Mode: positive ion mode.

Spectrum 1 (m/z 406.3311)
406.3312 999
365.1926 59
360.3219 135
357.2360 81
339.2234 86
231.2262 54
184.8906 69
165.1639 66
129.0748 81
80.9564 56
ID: Composition C25H44NO3+; not identified further. This scan alone may not settle the call. RT = 455 s

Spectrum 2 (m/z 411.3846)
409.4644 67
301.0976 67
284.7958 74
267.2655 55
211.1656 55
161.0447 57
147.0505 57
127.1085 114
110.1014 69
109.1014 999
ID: Composition C26H51O3+; not identified further. This scan alone may not settle the call. RT = 494 s.
Fragment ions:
109.1014 C8H13+
Structure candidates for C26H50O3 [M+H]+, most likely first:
4-(oxolan-2-yl)butan-2-yl octadecanoate, CCCCCCCCCCCCCCCCCC(=O)OC(C)CCC1CCCO1, p=0.10
not listed, p=0.90

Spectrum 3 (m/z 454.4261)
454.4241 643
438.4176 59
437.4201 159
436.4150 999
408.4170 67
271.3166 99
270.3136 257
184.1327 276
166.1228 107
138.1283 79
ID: [M+H]+ of C28H55NO3; a weak lead is 10-(octadecylamino)-10-oxodecanoic acid, CCCCCCCCCCCCCCCCCCNC(=O)CCCCCCCCC(=O)O or something close to it. Likely class: Fatty Acyls. RT = 494 s.
Fragment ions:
454.4241 precursor
436.4150 C28H54NO2+ loss of H2O
408.4170 C27H54NO+ loss of CH2O2
270.3136 C18H40N+ loss of C10H16O3
184.1327 C10H18NO2+
166.1228 C10H16NO+
138.1283 C9H16N+
Structure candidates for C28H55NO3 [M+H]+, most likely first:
10-(octadecylamino)-10-oxodecanoic acid, CCCCCCCCCCCCCCCCCCNC(=O)CCCCCCCCC(=O)O, p=0.65
not listed, p=0.35

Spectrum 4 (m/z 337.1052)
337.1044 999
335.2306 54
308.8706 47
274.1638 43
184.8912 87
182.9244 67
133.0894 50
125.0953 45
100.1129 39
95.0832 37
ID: Ion formula probably C18H18NaO5+. This scan alone may not settle the call. RT = 512 s

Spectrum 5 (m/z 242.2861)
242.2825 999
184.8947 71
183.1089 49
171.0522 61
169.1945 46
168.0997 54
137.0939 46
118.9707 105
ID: Ion formula probably C16H36N+. This scan alone may not settle the call. RT = 479 s

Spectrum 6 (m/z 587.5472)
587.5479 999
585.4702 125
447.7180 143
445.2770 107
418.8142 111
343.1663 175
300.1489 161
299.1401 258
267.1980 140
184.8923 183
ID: Ion formula probably C36H72N2NaO2+. Another ion of the same compound would help confirm this. RT = 527 s

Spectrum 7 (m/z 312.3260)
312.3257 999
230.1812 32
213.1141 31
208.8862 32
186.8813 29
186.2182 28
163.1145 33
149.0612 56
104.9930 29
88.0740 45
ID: Ion formula probably C20H42NO+. This scan alone may not settle the call. RT = 475 s

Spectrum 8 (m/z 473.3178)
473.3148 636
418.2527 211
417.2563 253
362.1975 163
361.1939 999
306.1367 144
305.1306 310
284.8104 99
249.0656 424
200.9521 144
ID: Ion C29H46O3P+, likely [M+H]+ of C29H45O3P; structure open. Likely class: Benzene and substituted derivatives. RT = 494 s.
Fragment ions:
473.3148 precursor
417.2563 C25H38O3P+ loss of C4H8
361.1939 C21H30O3P+ loss of C8H16
305.1306 C17H22O3P+ loss of C12H24
249.0656 C13H14O3P+
Structure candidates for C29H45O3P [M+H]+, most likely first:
CC(C)(C)c1ccc(OP(C)(=O)Oc2ccc(C(C)(C)C)cc2C(C)(C)C)c(C(C)(C)C)c1, p=0.25
bis(2,4-ditert-butylphenyl) methyl phosphite, COP(Oc1ccc(C(C)(C)C)cc1C(C)(C)C)Oc1ccc(C(C)(C)C)cc1C(C)(C)C, p=0.14
Cc1cc(C(C)(C)C)c(OP(O)Oc2ccc(C(C)(C)C)cc2C(C)(C)C)c(C(C)(C)C)c1, p=0.11
not listed, p=0.50

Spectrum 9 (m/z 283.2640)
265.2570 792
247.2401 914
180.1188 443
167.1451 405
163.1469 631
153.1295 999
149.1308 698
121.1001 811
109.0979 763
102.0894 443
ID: Composition C18H35O2+; not identified further. Some main peaks are unassigned, so the spectrum may be mixed. RT = 455 s

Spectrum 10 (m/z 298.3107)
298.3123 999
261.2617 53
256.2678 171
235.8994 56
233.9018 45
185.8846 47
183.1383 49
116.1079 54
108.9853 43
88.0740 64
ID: Ion C19H40NO+, likely [M+H]+ of C19H39NO; structure open. RT = 469 s

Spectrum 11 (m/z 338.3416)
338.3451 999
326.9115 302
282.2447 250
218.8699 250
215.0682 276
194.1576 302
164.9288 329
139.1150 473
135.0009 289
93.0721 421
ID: Ion formula probably C22H44NO+. This scan alone may not settle the call. RT = 457 s

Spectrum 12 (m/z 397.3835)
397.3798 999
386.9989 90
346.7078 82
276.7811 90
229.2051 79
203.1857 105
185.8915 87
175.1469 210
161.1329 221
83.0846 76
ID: Ion formula probably C29H49+. This scan alone may not settle the call. RT = 492 s

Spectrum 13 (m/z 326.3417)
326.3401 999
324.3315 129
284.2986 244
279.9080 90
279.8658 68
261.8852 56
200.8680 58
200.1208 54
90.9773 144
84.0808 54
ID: Ion formula probably C21H44NO+. This scan alone may not settle the call. RT = 500 s

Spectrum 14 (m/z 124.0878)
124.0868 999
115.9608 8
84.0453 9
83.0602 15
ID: Ion formula probably C6H10N3+. RT = 532 s

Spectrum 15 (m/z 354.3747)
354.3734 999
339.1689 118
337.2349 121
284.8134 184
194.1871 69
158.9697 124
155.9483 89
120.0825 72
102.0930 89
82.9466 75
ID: Ion formula probably C23H48NO+. This scan alone may not settle the call. RT = 513 s

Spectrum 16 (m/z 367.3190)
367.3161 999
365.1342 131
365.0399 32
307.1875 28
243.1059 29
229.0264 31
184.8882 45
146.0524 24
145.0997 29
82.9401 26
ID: Ion formula probably C21H44NaO3+. This scan alone may not settle the call. RT = 483 s

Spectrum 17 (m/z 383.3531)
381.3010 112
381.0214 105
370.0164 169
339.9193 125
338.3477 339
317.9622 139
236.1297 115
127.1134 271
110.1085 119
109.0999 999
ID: Composition C24H47O3+; not identified further. This scan alone may not settle the call. Some main peaks are unassigned, so the spectrum may be mixed. RT = 461 s

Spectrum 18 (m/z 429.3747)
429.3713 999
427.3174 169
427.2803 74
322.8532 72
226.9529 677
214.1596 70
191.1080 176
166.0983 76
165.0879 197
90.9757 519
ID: Composition C29H49O2+; not identified further. This scan alone may not settle the call. Some main peaks are unassigned, so the spectrum may be mixed. RT = 545 s

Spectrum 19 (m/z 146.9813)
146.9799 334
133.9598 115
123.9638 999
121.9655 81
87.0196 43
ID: Likely inorganic or metal-containing ion. RT = 547 s

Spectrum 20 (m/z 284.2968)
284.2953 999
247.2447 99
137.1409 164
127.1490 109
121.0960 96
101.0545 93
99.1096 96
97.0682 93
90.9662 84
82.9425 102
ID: Ion formula probably C18H38NO+. This scan alone may not settle the call. RT = 453 s

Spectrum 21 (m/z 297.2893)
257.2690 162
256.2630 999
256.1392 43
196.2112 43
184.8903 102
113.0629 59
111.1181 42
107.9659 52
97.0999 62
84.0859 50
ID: Ion formula probably C18H37N2O+. This scan alone may not settle the call. RT = 467 s.
Fragment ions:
256.2630 C16H34NO+ loss of C2H3N
111.1181 C8H15+ loss of C10H22N2O

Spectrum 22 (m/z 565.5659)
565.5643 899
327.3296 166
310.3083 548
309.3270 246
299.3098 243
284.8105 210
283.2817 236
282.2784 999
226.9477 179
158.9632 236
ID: Ion formula probably C36H73N2O2+. This scan alone may not settle the call. RT = 528 s

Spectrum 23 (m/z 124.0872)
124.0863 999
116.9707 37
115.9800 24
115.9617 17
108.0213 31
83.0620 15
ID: Ion formula probably C6H10N3+. This scan alone may not settle the call. RT = 484 s

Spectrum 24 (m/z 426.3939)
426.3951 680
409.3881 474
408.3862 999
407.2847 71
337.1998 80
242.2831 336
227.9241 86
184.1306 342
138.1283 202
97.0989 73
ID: Composition C26H52NO3+; not identified further. This scan alone may not settle the call. RT = 464 s.
Fragment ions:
426.3951 precursor
408.3862 C26H50NO2+ loss of H2O
242.2831 C16H36N+ loss of C10H16O3
138.1283 C9H16N+

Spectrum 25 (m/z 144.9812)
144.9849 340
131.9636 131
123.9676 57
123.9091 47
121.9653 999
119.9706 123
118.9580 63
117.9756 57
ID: Likely inorganic or metal-containing ion. RT = 488 s

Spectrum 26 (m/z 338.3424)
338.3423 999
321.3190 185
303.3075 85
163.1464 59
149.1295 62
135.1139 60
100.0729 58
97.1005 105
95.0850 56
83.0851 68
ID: Composition C22H44NO+; not identified further. RT = 496 s

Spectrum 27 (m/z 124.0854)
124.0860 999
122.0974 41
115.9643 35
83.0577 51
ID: Ion formula probably C4H11N3Na+. This scan alone may not settle the call. RT = 472 s

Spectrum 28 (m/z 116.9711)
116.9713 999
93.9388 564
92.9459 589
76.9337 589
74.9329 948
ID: Likely inorganic or metal-containing ion. RT = 506 s

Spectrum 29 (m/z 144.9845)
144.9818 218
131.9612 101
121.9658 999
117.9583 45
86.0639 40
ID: Likely inorganic or metal-containing ion. RT = 518 s

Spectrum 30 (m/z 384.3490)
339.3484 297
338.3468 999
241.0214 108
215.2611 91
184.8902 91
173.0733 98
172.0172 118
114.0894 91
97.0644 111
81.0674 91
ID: Ion formula probably C23H46NO3+. RT = 456 s

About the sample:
Sample origin: Homo sapiens
Instrument: impact
Material: feces
Clinical group: healthy
Method: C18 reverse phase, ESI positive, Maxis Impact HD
Extract: ethanol-water (9:1)
Time: day 2
Project: Malawi Legume Study
